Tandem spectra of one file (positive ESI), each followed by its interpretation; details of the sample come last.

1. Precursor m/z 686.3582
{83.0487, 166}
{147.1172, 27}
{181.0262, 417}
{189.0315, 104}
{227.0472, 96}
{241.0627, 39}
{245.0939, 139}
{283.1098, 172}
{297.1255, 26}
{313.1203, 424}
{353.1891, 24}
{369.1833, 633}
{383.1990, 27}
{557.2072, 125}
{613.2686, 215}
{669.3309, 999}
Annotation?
Ion C34H58NO9P2+, likely [M+NH4]+ of C34H54O9P2; structure open. Eluted at 1011 s.
Peaks:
m/z 83.0487 C5H7O+
m/z 181.0262 C5H10O5P+
m/z 189.0315 C7H10O4P+
m/z 227.0472 C10H12O4P+
m/z 245.0939 C11H18O4P+
m/z 283.1098 C14H20O4P+
m/z 557.2072 C26H39O9P2+
m/z 613.2686 C30H47O9P2+
m/z 669.3309 C34H55O9P2+

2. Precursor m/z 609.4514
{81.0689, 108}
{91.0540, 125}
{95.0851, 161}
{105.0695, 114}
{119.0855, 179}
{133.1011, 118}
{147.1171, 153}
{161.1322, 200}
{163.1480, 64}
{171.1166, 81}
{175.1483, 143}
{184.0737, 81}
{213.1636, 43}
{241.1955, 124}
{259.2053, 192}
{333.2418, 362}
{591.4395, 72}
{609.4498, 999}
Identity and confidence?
Best ion formula, uncertain: C39H61O5+. Eluted at 1031 s.
Peaks:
m/z 81.0689 C6H9+
m/z 91.0540 C7H7+
m/z 95.0851 C7H11+
m/z 105.0695 C8H9+
m/z 119.0855 C9H11+
m/z 133.1011 C10H13+
m/z 147.1171 C11H15+
m/z 161.1322 C12H17+
m/z 163.1480 C12H19+
m/z 171.1166 C13H15+
m/z 175.1483 C13H19+
m/z 213.1636 C16H21+
m/z 241.1955 C18H25+
m/z 259.2053 C18H27O+
m/z 333.2418 C21H33O3+
m/z 591.4395 C39H59O4+
m/z 609.4498 C39H61O5+ precursor

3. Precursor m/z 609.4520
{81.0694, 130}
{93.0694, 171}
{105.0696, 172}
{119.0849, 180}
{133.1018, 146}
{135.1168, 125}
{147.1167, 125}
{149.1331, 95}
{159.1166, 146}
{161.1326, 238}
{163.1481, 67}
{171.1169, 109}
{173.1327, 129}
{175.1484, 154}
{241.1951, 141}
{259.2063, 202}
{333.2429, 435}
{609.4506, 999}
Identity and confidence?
Best ion formula, uncertain: C39H61O5+. Eluted at 1032 s.
Peaks:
m/z 81.0694 C6H9+
m/z 93.0694 C7H9+
m/z 105.0696 C8H9+
m/z 119.0849 C9H11+
m/z 133.1018 C10H13+
m/z 135.1168 C10H15+
m/z 147.1167 C11H15+
m/z 149.1331 C11H17+
m/z 159.1166 C12H15+
m/z 161.1326 C12H17+
m/z 163.1481 C12H19+
m/z 171.1169 C13H15+
m/z 173.1327 C13H17+
m/z 175.1484 C13H19+
m/z 241.1951 C18H25+
m/z 259.2063 C18H27O+
m/z 333.2429 C21H33O3+
m/z 609.4506 C39H61O5+ precursor

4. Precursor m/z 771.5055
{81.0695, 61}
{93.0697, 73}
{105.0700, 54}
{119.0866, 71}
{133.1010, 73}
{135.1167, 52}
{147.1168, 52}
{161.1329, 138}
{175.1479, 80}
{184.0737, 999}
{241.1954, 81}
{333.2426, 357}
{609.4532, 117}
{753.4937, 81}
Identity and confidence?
Mass differences fit C6H10O5 to 609.4532. Fragments with one fitting formula: 161.1329 C12H17+, 147.1168 C11H15+, 135.1167 C10H15+, 133.1010 C10H13+, 105.0700 C8H9+, 93.0697 C7H9+, 81.0695 C6H9+. No confident formula. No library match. Eluted at 1034 s.

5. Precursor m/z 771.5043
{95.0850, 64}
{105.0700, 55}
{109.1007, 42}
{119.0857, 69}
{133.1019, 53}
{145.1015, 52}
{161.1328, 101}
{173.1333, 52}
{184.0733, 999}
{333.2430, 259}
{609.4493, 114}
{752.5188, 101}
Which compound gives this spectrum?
Mass differences fit C6H10O5 to 609.4493. Fragments with one fitting formula: 161.1328 C12H17+, 145.1015 C11H13+, 119.0857 C9H11+, 105.0700 C8H9+, 95.0850 C7H11+. No confident formula. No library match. Eluted at 1035 s.

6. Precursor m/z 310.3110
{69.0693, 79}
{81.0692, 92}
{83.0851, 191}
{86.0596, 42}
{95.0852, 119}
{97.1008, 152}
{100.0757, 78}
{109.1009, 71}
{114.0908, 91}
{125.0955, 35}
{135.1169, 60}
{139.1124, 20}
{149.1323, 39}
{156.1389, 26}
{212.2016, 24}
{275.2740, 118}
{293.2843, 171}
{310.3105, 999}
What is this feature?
Ion C20H40NO+, likely [M+H]+ of C20H39NO; structure open. Eluted at 1043 s.
Peaks:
m/z 69.0693 C5H9+
m/z 81.0692 C6H9+
m/z 83.0851 C6H11+
m/z 86.0596 C4H8NO+
m/z 95.0852 C7H11+
m/z 97.1008 C7H13+
m/z 100.0757 C5H10NO+
m/z 109.1009 C8H13+
m/z 114.0908 C6H12NO+
m/z 125.0955 C8H13O+
m/z 135.1169 C10H15+
m/z 139.1124 C9H15O+
m/z 149.1323 C11H17+
m/z 156.1389 C9H18NO+
m/z 275.2740 C20H35+
m/z 293.2843 C20H37O+
m/z 310.3105 C20H40NO+ precursor

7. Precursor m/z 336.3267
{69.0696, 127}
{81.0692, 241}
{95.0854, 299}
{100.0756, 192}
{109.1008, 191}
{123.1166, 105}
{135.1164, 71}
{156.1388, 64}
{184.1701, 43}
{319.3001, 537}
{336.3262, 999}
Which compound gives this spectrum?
Tentatively the lipid FA 22:2 amide (C22H41NO, [M+H]+). Eluted at 1065 s.
Peaks:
m/z 69.0696 C5H9+
m/z 81.0692 C6H9+
m/z 95.0854 C7H11+
m/z 100.0756 C5H10NO+
m/z 109.1008 C8H13+
m/z 123.1166 C9H15+
m/z 135.1164 C10H15+
m/z 156.1388 C9H18NO+
m/z 184.1701 C11H22NO+
m/z 319.3001 C22H39O+
m/z 336.3262 C22H42NO+ precursor

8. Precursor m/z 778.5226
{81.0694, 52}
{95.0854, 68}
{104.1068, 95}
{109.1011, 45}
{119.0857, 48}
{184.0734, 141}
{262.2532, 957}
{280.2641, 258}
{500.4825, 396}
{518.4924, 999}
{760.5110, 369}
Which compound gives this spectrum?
Mass differences fit H2O to 760.5110. Fragments with one fitting formula: 104.1068 C5H14NO+, 95.0854 C7H11+, 81.0694 C6H9+. No confident formula. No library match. Eluted at 1066 s.

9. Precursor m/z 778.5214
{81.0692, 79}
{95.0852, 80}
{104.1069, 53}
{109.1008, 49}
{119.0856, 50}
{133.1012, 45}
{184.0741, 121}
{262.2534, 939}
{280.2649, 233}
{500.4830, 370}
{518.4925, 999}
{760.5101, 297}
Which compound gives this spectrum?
Mass differences fit H2O to 760.5101. Fragments with one fitting formula: 104.1069 C5H14NO+, 95.0852 C7H11+, 81.0692 C6H9+. No confident formula. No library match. Eluted at 1068 s.

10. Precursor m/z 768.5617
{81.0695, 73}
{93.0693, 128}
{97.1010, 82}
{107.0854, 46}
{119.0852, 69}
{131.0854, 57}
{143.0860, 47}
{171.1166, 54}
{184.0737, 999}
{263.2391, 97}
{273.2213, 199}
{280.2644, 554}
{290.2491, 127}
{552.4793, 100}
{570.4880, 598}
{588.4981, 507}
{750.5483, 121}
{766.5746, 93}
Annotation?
Mass differences fit H2O to 750.5483, C6H12O6 to 588.4981. Fragments with one fitting formula: 171.1166 C13H15+, 131.0854 C10H11+, 119.0852 C9H11+, 97.1010 C7H13+, 93.0693 C7H9+, 81.0695 C6H9+. No confident formula. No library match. Eluted at 1069 s.

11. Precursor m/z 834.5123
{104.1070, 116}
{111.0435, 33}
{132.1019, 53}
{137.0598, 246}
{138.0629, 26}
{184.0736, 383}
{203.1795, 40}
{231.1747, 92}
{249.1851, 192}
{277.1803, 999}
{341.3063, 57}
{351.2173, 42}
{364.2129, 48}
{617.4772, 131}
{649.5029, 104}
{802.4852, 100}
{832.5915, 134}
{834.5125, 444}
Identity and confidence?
Mass differences fit CH4O to 802.4852. Fragments with one fitting formula: 137.0598 C8H9O2+, 132.1019 C6H14NO2+, 104.1070 C5H14NO+. No confident formula. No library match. Eluted at 1075 s.

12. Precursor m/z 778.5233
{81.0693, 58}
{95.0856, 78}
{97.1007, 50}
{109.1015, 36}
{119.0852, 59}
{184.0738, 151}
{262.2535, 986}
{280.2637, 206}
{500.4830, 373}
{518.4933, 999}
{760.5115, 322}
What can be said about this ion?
Mass differences fit H2O to 760.5115. Fragments with one fitting formula: 119.0852 C9H11+, 97.1007 C7H13+, 95.0856 C7H11+, 81.0693 C6H9+. No confident formula. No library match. Eluted at 1080 s.

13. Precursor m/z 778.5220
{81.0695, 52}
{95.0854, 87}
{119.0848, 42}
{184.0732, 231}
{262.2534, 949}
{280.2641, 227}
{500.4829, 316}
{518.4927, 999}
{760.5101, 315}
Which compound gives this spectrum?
Mass differences fit H2O to 760.5101. Fragments with one fitting formula: 95.0854 C7H11+, 81.0695 C6H9+. No confident formula. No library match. Eluted at 1083 s.

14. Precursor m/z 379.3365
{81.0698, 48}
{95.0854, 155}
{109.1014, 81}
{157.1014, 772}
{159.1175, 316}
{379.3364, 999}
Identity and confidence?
Best ion formula, uncertain: C28H43+. Eluted at 1098 s.
Chance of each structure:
Cc1c2c(cc3c1CCC1(C)C3CCC1C(C)CCC(C)C(C)C)CC(O)CC2 as [M+H-H2O]+: 7%
Cc1c2c(cc3c1CCC1(C)C3CCC1C(C)CCC(C)C(C)C)CCC=C2 as [M+H]+: 6%
none of these: 87%
Peaks:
m/z 81.0698 C6H9+
m/z 95.0854 C7H11+
m/z 109.1014 C8H13+
m/z 157.1014 C12H13+
m/z 159.1175 C12H15+
m/z 379.3364 C28H43+ precursor

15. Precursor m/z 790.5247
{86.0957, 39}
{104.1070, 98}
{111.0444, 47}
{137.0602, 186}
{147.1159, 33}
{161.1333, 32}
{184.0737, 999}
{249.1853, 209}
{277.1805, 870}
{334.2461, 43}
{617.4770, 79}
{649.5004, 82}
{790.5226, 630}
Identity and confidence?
Fragments with one fitting formula: 137.0602 C8H9O2+, 104.1070 C5H14NO+. No confident formula. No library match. Eluted at 1102 s.

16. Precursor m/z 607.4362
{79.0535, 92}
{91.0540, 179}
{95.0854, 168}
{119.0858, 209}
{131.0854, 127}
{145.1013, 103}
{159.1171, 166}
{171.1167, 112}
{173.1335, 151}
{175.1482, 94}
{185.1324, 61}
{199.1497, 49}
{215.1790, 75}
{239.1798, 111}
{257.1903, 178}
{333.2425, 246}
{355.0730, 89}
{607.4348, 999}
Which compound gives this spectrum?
Best ion formula, uncertain: C39H59O5+. Eluted at 1103 s.
Peaks:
m/z 79.0535 C6H7+
m/z 91.0540 C7H7+
m/z 95.0854 C7H11+
m/z 119.0858 C9H11+
m/z 131.0854 C10H11+
m/z 145.1013 C11H13+
m/z 159.1171 C12H15+
m/z 171.1167 C13H15+
m/z 175.1482 C13H19+
m/z 185.1324 C14H17+
m/z 215.1790 C16H23+
m/z 239.1798 C18H23+
m/z 257.1903 C18H25O+
m/z 333.2425 C21H33O3+
m/z 607.4348 C39H59O5+ precursor

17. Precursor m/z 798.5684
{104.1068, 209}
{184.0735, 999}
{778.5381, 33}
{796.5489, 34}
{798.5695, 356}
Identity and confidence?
Probably PC 36:4;O, C44H80NO9P, as [M+H]+. This scan alone may not settle the call. Eluted at 1108 s.
Peaks:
m/z 104.1068 C5H14NO+
m/z 184.0735 C5H15NO4P+
m/z 798.5695 C44H81NO9P+ precursor

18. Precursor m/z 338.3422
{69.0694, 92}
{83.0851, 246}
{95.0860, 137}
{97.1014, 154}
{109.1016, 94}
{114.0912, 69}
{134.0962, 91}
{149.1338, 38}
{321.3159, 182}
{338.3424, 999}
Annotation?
Tentatively the lipid FA 22:1 amide (C22H43NO, [M+H]+). Eluted at 1120 s.
Peaks:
m/z 69.0694 C5H9+
m/z 83.0851 C6H11+
m/z 95.0860 C7H11+
m/z 97.1014 C7H13+
m/z 109.1016 C8H13+
m/z 114.0912 C6H12NO+
m/z 321.3159 C22H41O+
m/z 338.3424 C22H44NO+ precursor

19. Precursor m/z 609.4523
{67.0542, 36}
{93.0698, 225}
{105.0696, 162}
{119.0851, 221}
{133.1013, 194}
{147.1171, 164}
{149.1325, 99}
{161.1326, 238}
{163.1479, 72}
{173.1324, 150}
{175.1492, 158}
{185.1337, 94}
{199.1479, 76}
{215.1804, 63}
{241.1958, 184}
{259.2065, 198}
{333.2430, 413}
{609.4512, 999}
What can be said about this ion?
Best ion formula, uncertain: C39H61O5+. Eluted at 1121 s.
Peaks:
m/z 67.0542 C5H7+
m/z 93.0698 C7H9+
m/z 105.0696 C8H9+
m/z 119.0851 C9H11+
m/z 133.1013 C10H13+
m/z 147.1171 C11H15+
m/z 149.1325 C11H17+
m/z 161.1326 C12H17+
m/z 163.1479 C12H19+
m/z 173.1324 C13H17+
m/z 199.1479 C15H19+
m/z 241.1958 C18H25+
m/z 333.2430 C21H33O3+
m/z 609.4512 C39H61O5+ precursor

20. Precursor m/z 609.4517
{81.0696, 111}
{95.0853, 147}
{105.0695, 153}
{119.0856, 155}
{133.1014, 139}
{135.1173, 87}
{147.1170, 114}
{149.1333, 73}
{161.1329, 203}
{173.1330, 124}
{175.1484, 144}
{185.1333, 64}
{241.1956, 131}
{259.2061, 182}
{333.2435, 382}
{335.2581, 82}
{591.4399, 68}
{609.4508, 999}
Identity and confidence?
Best ion formula, uncertain: C39H61O5+. Class: Glycerolipids. Eluted at 1124 s.
Peaks:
m/z 81.0696 C6H9+
m/z 95.0853 C7H11+
m/z 105.0695 C8H9+
m/z 119.0856 C9H11+
m/z 133.1014 C10H13+
m/z 135.1173 C10H15+
m/z 147.1170 C11H15+
m/z 161.1329 C12H17+
m/z 173.1330 C13H17+
m/z 175.1484 C13H19+
m/z 241.1956 C18H25+
m/z 259.2061 C18H27O+
m/z 335.2581 C21H35O3+
m/z 591.4399 C39H59O4+
m/z 609.4508 C39H61O5+ precursor

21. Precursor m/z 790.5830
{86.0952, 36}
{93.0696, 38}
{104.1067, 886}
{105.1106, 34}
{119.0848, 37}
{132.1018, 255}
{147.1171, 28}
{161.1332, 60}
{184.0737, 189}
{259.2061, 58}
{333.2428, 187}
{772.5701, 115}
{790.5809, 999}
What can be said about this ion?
Mass differences fit H2O to 772.5701. Fragments with one fitting formula: 132.1018 C6H14NO2+, 104.1067 C5H14NO+. No confident formula. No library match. Eluted at 1129 s.

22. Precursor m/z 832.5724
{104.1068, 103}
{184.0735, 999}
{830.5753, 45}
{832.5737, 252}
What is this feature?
Tentatively p-isopgf2-pc, CCCCCCCCCCCCCCCC(=O)OCC(COP(=O)([O-])OCC[N+](C)(C)C)OC(=O)CCCC=CCC1C(O)CC(O)C1C=CC(O)CCCCC or a related isomer (C44H82NO11P, [M+H]+). Eluted at 1129 s.
Chance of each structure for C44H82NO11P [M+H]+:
p-isopgf2-pc, CCCCCCCCCCCCCCCC(=O)OCC(COP(=O)([O-])OCC[N+](C)(C)C)OC(=O)CCCC=CCC1C(O)CC(O)C1C=CC(O)CCCCC: 33%
CCC=CCC(O)C=CC1OC(O)CC(O)C1CC=CCCCC(=O)OC(COCCCCCCCCCCCCCCCC)COP(=O)([O-])OCC[N+](C)(C)C: 5%
none of these: 62%
Peaks:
m/z 104.1068 C5H14NO+
m/z 184.0735 C5H15NO4P+
m/z 832.5737 C44H83NO11P+ precursor

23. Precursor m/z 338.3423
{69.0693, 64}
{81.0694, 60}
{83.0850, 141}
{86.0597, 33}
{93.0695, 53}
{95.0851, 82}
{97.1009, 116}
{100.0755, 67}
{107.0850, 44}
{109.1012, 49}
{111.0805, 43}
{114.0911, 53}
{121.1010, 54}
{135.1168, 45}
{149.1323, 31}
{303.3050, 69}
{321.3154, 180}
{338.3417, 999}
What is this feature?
Ion C22H44NO+, likely [M+H]+ of C22H43NO; structure open. Class: Fatty Acyls. Eluted at 1129 s.
Peaks:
m/z 69.0693 C5H9+
m/z 81.0694 C6H9+
m/z 83.0850 C6H11+
m/z 86.0597 C4H8NO+
m/z 93.0695 C7H9+
m/z 95.0851 C7H11+
m/z 97.1009 C7H13+
m/z 100.0755 C5H10NO+
m/z 107.0850 C8H11+
m/z 109.1012 C8H13+
m/z 111.0805 C7H11O+
m/z 114.0911 C6H12NO+
m/z 121.1010 C9H13+
m/z 135.1168 C10H15+
m/z 149.1323 C11H17+
m/z 303.3050 C22H39+
m/z 321.3154 C22H41O+
m/z 338.3417 C22H44NO+ precursor

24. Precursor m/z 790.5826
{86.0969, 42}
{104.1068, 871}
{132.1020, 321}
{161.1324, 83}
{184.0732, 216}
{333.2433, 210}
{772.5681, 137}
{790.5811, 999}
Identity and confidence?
Mass differences fit H2O to 772.5681. Fragments with one fitting formula: 161.1324 C12H17+, 132.1020 C6H14NO2+, 104.1068 C5H14NO+. No confident formula. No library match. Eluted at 1130 s.

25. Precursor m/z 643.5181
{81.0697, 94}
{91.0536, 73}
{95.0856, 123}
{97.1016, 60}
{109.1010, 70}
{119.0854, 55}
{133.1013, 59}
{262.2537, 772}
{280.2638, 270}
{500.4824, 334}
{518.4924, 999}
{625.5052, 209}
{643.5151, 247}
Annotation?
Tentatively CCCCCCCCCC=CCCC=CC(O)C(COP(=O)(O)CCN)NC(=O)CCCCCCCCCCCCCCC or a related isomer (C36H71N2O5P, [M+H]+). Eluted at 1137 s.
Chance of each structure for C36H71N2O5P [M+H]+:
CCCCCCCCCC=CCCC=CC(O)C(COP(=O)(O)CCN)NC(=O)CCCCCCCCCCCCCCC: 58%
none of these: 42%
Peaks:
m/z 81.0697 C6H9+
m/z 91.0536 C7H7+
m/z 95.0856 C7H11+
m/z 97.1016 C7H13+
m/z 109.1010 C8H13+
m/z 119.0854 C9H11+
m/z 133.1013 C10H13+
m/z 262.2537 C18H32N+
m/z 280.2638 C18H34NO+
m/z 500.4824 C34H62NO+
m/z 518.4924 C34H64NO2+
m/z 625.5052 C36H70N2O4P+
m/z 643.5151 C36H72N2O5P+ precursor

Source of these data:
Organism: Montastraea cavernosa
Instrument: impact II
Preparation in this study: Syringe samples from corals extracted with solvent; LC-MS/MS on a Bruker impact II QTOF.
This injection: health: apparently healthy; material: coral syringe sample
Study: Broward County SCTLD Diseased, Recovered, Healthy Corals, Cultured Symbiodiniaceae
Keywords: Stony Coral Tissue Loss Disease, Montastraea cavernosa, Cultured Symbiodiniaceae, Field Corals, Corals, Broward County
MassIVE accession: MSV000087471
